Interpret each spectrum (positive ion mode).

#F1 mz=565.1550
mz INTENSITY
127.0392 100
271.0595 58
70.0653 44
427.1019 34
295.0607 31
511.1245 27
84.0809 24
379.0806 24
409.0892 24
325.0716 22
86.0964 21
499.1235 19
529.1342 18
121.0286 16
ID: Losses from the precursor: 2 H2O to 529.1342, 3 H2O to 511.1245. Low-mass fragments fit 127.0392 C6H7O3+, 86.0964 C5H12N+, 84.0809 C5H10N+, 70.0653 C4H8N+. Often a marker: 86.0964 (leucine or isoleucine immonium), 84.0809 (lysine or pipecolate immonium), 70.0653 (proline immonium); isomers are possible. No formula scored well. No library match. RT = 249 s

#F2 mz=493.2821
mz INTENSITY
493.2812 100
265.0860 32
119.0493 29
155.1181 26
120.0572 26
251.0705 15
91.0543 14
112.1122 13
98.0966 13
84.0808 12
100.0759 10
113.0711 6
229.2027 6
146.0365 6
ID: Likely formula C28H36N4O4 ([M+H]+, ion C28H37N4O4+). RT = 249 s.
Candidates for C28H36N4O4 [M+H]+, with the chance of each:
  O=C1C2c3cc(ccc3OC2c2ccc(O)cc2)C2CC(O)=NCCCN1CCCCNCCCN2, p=0.24
  O=C1CC2NCCCNCCCCN(CCCN1)C(=O)C=Cc1ccc(O)c(c1)Oc1ccc2cc1, p=0.20
  O=C1CC2NCCCNCCCCN(CCCN1)C(=O)C1c3c(cccc32)OC1c1ccc(O)cc1, p=0.06
  O=C1CC2NCCCCNCCCN(CCCN1)C(=O)C1c3cc2ccc3OC1c1ccc(O)cc1, p=0.03
  none of these, p=0.47
Fragment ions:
  84.0808 C5H10N+
  91.0543 C7H7+
  98.0966 C6H12N+
  100.0759 C5H10NO+
  112.1122 C7H14N+
  113.0711 C5H9N2O+
  119.0493 C8H7O+
  120.0572 C8H8O+•
  146.0365 C9H6O2+•
  155.1181 C8H15N2O+
  229.2027 C11H25N4O+
  251.0705 C16H11O3+
  265.0860 C17H13O3+
  493.2812 precursor

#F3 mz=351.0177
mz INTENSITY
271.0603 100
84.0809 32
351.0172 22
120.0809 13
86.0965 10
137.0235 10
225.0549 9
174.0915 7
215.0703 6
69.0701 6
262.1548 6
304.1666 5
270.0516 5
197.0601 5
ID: Losses from the precursor: SO3 to 271.0603. Low-mass fragments fit 120.0809 C8H10N+, 86.0965 C5H12N+, 84.0809 C5H10N+, 69.0701 C5H9+. Often a marker: 84.0809 (lysine or pipecolate immonium); isomers are possible. No formula scored well. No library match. RT = 250 s

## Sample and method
Organism: Mus musculus
Acquired on: Q Exactive
Method: Q Exactive
Material: feces
Strain: C57BL/6J
Project: Hyperglycemic Gut Antibiotic Resilience
Keywords: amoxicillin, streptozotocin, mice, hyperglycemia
